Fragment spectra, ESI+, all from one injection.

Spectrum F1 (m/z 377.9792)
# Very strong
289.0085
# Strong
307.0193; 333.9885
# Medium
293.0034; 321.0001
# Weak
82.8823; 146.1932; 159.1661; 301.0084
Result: Precursor loses CO2 to 333.9885. Ranked ion formulas (unconfirmed): C16H13BrNO3S+, score 0.21. Retention time: 2.1 min.

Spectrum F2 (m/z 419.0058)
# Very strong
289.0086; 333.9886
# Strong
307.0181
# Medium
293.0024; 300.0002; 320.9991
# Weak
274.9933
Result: Reads as iron adduct ion (FeC17H15O9+). Confidence 0.53. Retention time: 2.2 min.

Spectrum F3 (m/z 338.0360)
# Very strong
128.0401; 242.0504; 294.0457 [C13H13ClN3OS+ (loss of CO2)]; 338.0360 [C14H13ClN3O3S+ precursor]
# Strong
115.0324 [C4H7N2S+]; 219.9975 [C11H7ClNS+]; 235.9935 [C11H7ClNOS+]; 236.9885 [C10H6ClN2OS+]; 241.0426 [C13H9N2OS+ (loss of CH4ClNO2)]; 253.0195 [C11H10ClN2OS+ (loss of C3H3NO2)]; 263.0037 [C12H8ClN2OS+ (loss of C2H5NO2)]; 277.0201 [C13H10ClN2OS+ (loss of CH3NO2)]
# Medium
100.0213 [C4H6NS+]; 127.0325 [C5H7N2S+]; 164.0264 [C9H7ClN+]; 193.9823 [C9H5ClNS+]; 205.0164 [C10H6ClN2O+]; 209.9778 [C9H5ClNOS+]; 210.0138 [C10H9ClNS+]; 212.9886 [C8H6ClN2OS+]; 219.0321 [C11H8ClN2O+]; 260.0581 [C13H11ClN3O+ (loss of CH2O2S)]
# Weak
85.0763; 111.0556; 113.0733; 144.9152; 181.0169; 195.1144; 195.8097; 225.0245; 232.0632; 241.0645; 243.0308; 249.0251; 251.0405; 267.7231
Result: Ion C14H13ClN3O3S+, likely [M+H]+ of C14H12ClN3O3S; structure open. Confidence 0.85. Retention time: 2.5 min.

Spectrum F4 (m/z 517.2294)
# Very strong
181.1010 [C14H13+]
# Strong
195.1162 [C15H15+]; 277.1136 [C9H17N4O6+]
# Medium
141.0694 [C11H9+]; 166.0776; 179.0855 [C14H11+]; 241.1223 [C16H17O2+]
# Weak
165.0693; 205.1022; 223.1118
Result: Ion formula probably C25H33N4O8+. Confidence 0.51. Retention time: 2.7 min.

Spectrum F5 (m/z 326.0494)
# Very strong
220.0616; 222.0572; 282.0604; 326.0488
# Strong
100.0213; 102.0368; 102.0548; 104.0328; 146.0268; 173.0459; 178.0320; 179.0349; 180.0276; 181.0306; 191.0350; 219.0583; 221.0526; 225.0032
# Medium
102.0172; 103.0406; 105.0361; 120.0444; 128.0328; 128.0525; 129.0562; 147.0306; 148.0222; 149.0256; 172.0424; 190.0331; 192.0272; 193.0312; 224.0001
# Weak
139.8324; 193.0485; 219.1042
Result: Precursor loses CO2 to 282.0604. Small ions: 102.0548 C4H8NO2+. Retention time: 3.2 min.

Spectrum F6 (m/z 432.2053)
# Very strong
270.0789 [C12H16NO4S+]; 432.2032 [C20H34NO7S+ precursor]
# Strong
102.0548 [C4H8NO2+]; 136.0418 [C4H10NO2S+]; 185.0803 [C9H13O4+]; 383.1512 [C19H27O6S+ (loss of CH7NO)]
# Medium
85.1009 [C6H13+]; 88.0212 [C3H6NS+]; 113.0955 [C7H13O+]; 131.1477; 134.0269 [C4H8NO2S+]; 235.9945; 269.1210 [C14H21O3S+]; 302.1076; 313.1474 [C16H25O4S+]; 329.1424 [C16H25O5S+]; 386.2005 [C19H32NO5S+ (loss of CH2O2)]; 414.1945 [C20H32NO6S+ (loss of H2O)]
Result: Ion C20H34NO7S+, likely [M+H]+ of C20H33NO7S; structure open. Likely class: Carboxylic acids and derivatives. Confidence 0.86. Retention time: 3.3 min.

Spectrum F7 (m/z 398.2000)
# Very strong
338.1778 [C18H28NO3S+ (loss of C2H4O2)]; 398.1992 [C20H32NO5S+ precursor]
# Strong
339.1859 [C18H29NO3S+•]
# Medium
254.0838 [C12H16NO3S+]; 380.1872 [C20H30NO4S+ (loss of H2O)]
# Weak
255.0917; 267.1638
Result: Ion formula probably C20H32NO5S+. Confidence 0.63. Retention time: 3.3 min.

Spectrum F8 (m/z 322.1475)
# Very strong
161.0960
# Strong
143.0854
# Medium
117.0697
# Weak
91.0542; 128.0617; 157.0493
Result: Ranked ion formulas (unconfirmed): C17H24NO3S+, score 0.55; C11H25NNaO8+, score 0.20. The first would be C17H23NO3S as [M+H]+. Assuming C17H24NO3S+: main product ions: 161.0960 C11H13O+, 143.0854 C11H11+, 117.0697 C9H9+. Retention time: 3.4 min.

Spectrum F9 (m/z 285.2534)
# Very strong
250.2162 [C16H28NO+ (loss of H2O + NH3)]; 268.2269 [C16H30NO2+ (loss of NH3)]; 285.2531 [C16H33N2O2+ precursor]
# Strong
98.0600 [C5H8NO+]; 267.2419 [C16H31N2O+ (loss of H2O)]
# Medium
81.0699 [C6H9+]; 95.0854 [C7H11+]; 114.0912 [C6H12NO+]; 161.1322; 196.1691 [C12H22NO+ (loss of C4H11NO)]; 208.1696 [C13H22NO+ (loss of C3H11NO)]
# Weak
89.1073; 97.1009; 115.0865; 137.1324; 142.0862
Result: Tentatively the lipid FA 12:1;O amide of putrescine (C16H32N2O2, [M+H]+). Confidence 0.64. Retention time: 3.5 min.

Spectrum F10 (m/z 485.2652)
# Very strong
183.1168 [C14H15+]; 207.1158 [C16H15+]; 225.1274 [C16H17O+]
# Strong
115.0862 [C5H11N2O+]; 129.0697 [C10H9+]; 141.0695 [C11H9+]; 155.0851 [C12H11+]; 169.1007 [C13H13+]; 179.0851 [C14H11+]; 181.1011 [C14H13+]; 240.0895 [C14H12N2O2+•]; 243.1375 [C16H19O2+]; 467.2513 [C27H35N2O5+ (loss of H2O)]
# Medium
82.0651 [C5H8N+]; 99.0916 [C5H11N2+]; 143.0846 [C11H11+]; 162.0913 [C10H12NO+]; 165.0692 [C13H9+]; 183.0802 [C13H11O+]; 197.1321 [C15H17+]; 209.0969 [C15H13O+]; 233.0963 [C17H13O+]; 240.1112; 249.1261 [C18H17O+]; 251.1061 [C17H15O2+]; 309.1499 [C20H21O3+]; 317.1527; 353.1738 [C22H25O4+]
# Weak
182.0755; 192.0944; 299.7067; 375.9964
Result: Ion formula probably C27H37N2O6+. Confidence 0.57. Retention time: 3.6 min.

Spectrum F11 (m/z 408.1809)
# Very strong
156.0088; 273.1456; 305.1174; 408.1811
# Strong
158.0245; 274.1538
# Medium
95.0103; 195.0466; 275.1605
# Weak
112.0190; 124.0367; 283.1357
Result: Ranked ion formulas (unconfirmed): C19H31NNaO5S+, score 0.24. Retention time: 3.6 min.

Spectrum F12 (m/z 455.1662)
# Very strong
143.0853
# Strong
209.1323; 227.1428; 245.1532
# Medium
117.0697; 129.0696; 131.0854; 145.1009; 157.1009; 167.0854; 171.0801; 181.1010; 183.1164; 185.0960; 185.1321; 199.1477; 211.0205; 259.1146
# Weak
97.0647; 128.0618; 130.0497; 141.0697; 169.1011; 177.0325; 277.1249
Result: Small ions: 145.1009 C11H13+, 143.0853 C11H11+, 131.0854 C10H11+, 129.0696 C10H9+, 117.0697 C9H9+. Ranked ion formulas (unconfirmed): C20H27N2O10+, score 0.48. Retention time: 3.6 min.

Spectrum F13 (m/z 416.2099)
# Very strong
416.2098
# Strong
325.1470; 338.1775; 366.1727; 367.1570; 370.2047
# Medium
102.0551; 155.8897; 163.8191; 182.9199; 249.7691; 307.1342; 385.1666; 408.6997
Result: Precursor loses CH5N to 385.1666, CH2O2 to 370.2047, C3H9NO2 to 325.1470. Ranked ion formulas (unconfirmed): C20H34NO6S+, score 0.69; C22H31N3O3P+, score 0.23. The first would be C20H33NO6S as [M+H]+. Assuming C20H34NO6S+: peaks explained: 385.1666 C19H29O6S+, 370.2047 C19H32NO4S+, 367.1570 C19H27O5S+, 366.1727 C19H28NO4S+, 338.1775 C18H28NO3S+, 325.1470 C17H25O4S+, 102.0551 C4H8NO2+. Retention time: 3.7 min.

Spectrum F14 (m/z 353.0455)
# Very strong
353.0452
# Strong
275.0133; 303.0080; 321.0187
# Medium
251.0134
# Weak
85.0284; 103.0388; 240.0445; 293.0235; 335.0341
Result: Precursor loses CH4O to 321.0187. Small ions: 85.0284 C4H5O2+. Ranked ion formulas (unconfirmed): C17H14NaO5S+, score 0.46; C16H15Cl2N2O3+, score 0.09. Retention time: 3.7 min.

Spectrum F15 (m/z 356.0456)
# Very strong
356.0454 [C16H16Cl2NO4+ precursor]
# Strong
278.0135 [C14H10Cl2NO+ (loss of C2H6O3)]; 306.0083 [C15H10Cl2NO2+ (loss of CH6O2)]; 324.0191 [C15H12Cl2NO3+ (loss of CH4O)]
# Medium
254.0137 [C12H10Cl2NO+]
# Weak
85.0284 [C4H5O2+]; 103.0388; 190.0319; 241.0482; 253.0114; 277.0082; 305.0051; 323.0172
Result: Ion C16H16Cl2NO4+, likely [M+H]+ of C16H15Cl2NO4; structure open. Confidence 0.71. Retention time: 3.7 min.
Candidates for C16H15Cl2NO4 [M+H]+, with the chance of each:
- 0.46 COC(=O)C1=C(C)NC(C)=C(C(=O)O)C1c1cccc(Cl)c1Cl
- 0.03 COC(=O)C1=C(C)NC(C)=CC1(C(=O)O)c1cccc(Cl)c1Cl
- 0.51 something else

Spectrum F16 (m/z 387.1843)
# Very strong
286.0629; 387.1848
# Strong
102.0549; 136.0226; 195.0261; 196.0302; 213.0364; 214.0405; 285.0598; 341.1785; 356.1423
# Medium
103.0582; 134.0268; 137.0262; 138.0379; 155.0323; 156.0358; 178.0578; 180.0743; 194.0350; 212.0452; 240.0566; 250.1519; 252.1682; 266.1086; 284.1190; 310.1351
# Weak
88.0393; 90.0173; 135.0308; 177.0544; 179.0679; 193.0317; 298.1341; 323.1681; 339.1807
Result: Precursor loses CH5N to 356.1423, CH2O2 to 341.1785. Small ions: 102.0549 C4H8NO2+, 88.0393 C3H6NO2+. Ranked ion formulas (unconfirmed): C20H27N4O2S+, score 0.10. Retention time: 3.9 min.

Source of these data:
Organism: Pseudomonas
Acquired on: Q Exactive
Sample: fraction: 6
Data set: Fractions Pseudomonas
Tags: Bioactivity guided fractionation
